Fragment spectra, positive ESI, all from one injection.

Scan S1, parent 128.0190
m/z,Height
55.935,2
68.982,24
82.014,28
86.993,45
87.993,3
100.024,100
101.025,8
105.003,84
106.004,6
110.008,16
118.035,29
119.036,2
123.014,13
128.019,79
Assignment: Probably not a sample metabolite as such: magnesium adduct ion, MgC3H6NO3+. Estimated probability 0.73. It comes off at 0.2 min.

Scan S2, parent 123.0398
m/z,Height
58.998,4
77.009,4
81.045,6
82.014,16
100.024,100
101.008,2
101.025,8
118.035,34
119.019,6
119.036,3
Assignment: Probably not a sample metabolite as such: magnesium adduct ion, MgC4H7N2O+. Estimated probability 0.89. It comes off at 0.2 min.

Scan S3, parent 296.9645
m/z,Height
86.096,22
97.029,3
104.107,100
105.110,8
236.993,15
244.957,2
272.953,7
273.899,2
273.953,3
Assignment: Likely inorganic or metal-containing ion. This scan alone may not settle the call. Estimated probability 0.77. It comes off at 0.2 min.

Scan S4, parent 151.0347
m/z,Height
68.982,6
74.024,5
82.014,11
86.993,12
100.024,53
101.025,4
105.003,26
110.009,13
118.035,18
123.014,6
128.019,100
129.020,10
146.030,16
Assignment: Probably not a sample metabolite as such: magnesium adduct ion, MgC5H7N2O2+. Estimated probability 0.79. It comes off at 0.2 min.

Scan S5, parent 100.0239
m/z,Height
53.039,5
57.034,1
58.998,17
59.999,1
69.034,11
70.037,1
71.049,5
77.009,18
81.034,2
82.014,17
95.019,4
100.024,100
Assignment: Probably not a sample metabolite as such: magnesium adduct ion, MgC2H6NO2+. Estimated probability 0.88. It comes off at 0.2 min.

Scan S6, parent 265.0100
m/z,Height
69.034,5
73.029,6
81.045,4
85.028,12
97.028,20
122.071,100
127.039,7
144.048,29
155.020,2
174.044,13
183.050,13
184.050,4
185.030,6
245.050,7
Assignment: Likely inorganic or metal-containing ion. This scan alone may not settle the call. Estimated probability 0.78. It comes off at 0.2 min.

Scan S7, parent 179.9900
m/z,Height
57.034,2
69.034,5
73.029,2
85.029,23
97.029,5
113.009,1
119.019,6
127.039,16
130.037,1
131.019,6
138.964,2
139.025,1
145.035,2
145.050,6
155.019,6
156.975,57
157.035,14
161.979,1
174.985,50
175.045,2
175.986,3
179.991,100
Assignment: Unassigned. It comes off at 0.2 min.

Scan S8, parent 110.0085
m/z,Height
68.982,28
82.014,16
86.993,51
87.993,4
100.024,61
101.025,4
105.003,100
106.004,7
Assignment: Probably not a sample metabolite as such: magnesium adduct ion, MgC3H4NO2+. Estimated probability 0.96. It comes off at 0.2 min.

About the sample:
Instrument: Q Exactive
Preparation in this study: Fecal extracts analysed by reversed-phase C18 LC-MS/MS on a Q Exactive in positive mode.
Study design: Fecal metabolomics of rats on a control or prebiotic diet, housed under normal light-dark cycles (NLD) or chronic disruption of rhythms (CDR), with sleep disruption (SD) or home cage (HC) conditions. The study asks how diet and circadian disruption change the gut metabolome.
This injection: run type: medium control
Project: ONR Primary - Rat - fecal
